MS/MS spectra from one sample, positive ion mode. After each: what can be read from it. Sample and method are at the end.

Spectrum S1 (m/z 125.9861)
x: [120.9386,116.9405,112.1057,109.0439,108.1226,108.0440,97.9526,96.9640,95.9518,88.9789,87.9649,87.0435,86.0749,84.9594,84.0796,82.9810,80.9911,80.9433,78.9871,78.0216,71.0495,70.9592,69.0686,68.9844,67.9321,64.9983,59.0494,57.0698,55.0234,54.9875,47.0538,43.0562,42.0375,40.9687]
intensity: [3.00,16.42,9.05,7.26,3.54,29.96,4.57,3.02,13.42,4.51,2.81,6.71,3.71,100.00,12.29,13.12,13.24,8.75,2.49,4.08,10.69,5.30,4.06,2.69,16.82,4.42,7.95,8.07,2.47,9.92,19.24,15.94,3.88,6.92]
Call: Neutral losses: HNCO to 82.9810. Retention 164 s.

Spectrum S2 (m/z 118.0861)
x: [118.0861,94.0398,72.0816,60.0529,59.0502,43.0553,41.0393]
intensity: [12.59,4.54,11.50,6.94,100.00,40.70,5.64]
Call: Tentative composition C5H12NO2+. The call may need more than this one scan. Retention 243 s.

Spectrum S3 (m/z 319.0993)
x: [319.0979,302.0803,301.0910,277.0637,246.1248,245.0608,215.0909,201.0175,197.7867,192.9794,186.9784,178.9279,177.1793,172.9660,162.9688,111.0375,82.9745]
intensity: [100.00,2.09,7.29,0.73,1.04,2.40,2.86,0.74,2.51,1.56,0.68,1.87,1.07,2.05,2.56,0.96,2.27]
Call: Tentative composition C11H20NaO9+. Retention 317 s.

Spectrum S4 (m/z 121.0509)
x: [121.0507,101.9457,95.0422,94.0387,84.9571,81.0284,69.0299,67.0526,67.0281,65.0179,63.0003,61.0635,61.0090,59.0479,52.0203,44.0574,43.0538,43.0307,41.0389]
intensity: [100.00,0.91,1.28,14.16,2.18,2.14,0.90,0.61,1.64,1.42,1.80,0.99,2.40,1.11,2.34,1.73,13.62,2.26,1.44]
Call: Tentative composition C5H5N4+. The call may need more than this one scan. Retention 541 s.

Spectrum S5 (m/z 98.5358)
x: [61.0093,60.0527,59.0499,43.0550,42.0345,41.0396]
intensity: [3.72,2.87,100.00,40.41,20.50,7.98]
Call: No annotation. Retention 707 s.

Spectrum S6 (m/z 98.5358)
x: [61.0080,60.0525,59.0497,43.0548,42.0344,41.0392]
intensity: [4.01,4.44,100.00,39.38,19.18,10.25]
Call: No confident match or formula. Retention 816 s.

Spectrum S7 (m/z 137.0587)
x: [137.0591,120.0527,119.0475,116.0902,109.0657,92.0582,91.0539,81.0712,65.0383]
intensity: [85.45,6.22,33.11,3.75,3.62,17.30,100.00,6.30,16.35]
ann: ["C8H9O2+ precursor",null,"C8H7O+",null,null,null,"C7H7+",null,"C5H5+"]
Call: Ion C8H9O2+, likely [M+H]+ of C8H8O2; structure open. (p = 0.82). Retention 1152 s.
Possible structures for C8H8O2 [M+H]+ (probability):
- 3,4-Dihydroxystyrene, C=Cc1ccc(O)c(O)c1: 0.16
- 2-hydroxy-3-methylcyclohepta-2,4,6-trien-1-one, Cc1ccccc(=O)c1O: 0.04
- 2'-Hydroxyacetophenone, CC(=O)c1ccccc1O: 0.03
- Phenylacetic acid, O=C(O)Cc1ccccc1: 0.03
- not listed: 0.74

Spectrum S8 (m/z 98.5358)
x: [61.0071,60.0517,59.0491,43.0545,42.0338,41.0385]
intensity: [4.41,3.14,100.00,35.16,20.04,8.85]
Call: Unassigned. Retention 1205 s.

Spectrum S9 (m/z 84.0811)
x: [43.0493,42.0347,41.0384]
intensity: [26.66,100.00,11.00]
ann: [null,"C2H4N+","C3H5+"]
Call: Ion C5H10N+, likely [M+H]+ of C5H9N; structure open. Likely class: Organonitrogen compounds. (p = 0.85). Retention 1687 s.
Possible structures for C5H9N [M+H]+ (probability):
- Isovaleronitrile, CC(C)CC#N: 0.16
- not listed: 0.84

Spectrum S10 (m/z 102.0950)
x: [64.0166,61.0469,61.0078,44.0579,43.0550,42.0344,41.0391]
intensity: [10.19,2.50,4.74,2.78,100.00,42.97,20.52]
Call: Not annotated. Retention 1758 s.

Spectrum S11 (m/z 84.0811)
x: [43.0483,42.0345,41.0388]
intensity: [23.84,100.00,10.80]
ann: [null,"C2H4N+","C3H5+"]
Call: Ion C5H10N+, likely [M+H]+ of C5H9N; structure open. Likely class: Organonitrogen compounds. (p = 0.85). Retention 1826 s.
Possible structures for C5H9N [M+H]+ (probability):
- Isovaleronitrile, CC(C)CC#N: 0.16
- not listed: 0.84

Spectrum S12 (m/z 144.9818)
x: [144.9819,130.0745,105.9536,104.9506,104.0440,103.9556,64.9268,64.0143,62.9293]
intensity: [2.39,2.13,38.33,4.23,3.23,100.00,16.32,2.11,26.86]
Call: Reads as inorganic or metal-containing ion. (p = 0.80). Retention 1885 s.

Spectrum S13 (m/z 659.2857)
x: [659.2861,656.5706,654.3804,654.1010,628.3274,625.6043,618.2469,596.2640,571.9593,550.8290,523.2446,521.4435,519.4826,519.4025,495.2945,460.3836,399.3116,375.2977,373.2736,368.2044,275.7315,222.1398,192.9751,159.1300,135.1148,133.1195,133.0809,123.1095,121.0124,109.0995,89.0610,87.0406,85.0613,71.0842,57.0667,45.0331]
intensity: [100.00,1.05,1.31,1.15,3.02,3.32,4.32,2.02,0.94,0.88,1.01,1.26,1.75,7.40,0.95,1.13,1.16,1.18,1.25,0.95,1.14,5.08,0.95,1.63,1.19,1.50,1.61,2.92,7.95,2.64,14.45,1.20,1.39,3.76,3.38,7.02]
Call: Small ions: 71.0842 C5H11+, 45.0331 C2H5O+. Retention 2095 s.

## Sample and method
Organism or sample type: Fraxinus excelsior
Acquired on: 6520 Q-TOF LC/MS (Agilent)
Genotype: tree genotype B
Health: low susceptibility to ash dieback (tolerant)
Extract: 80% methanol
Material: leaf
Study: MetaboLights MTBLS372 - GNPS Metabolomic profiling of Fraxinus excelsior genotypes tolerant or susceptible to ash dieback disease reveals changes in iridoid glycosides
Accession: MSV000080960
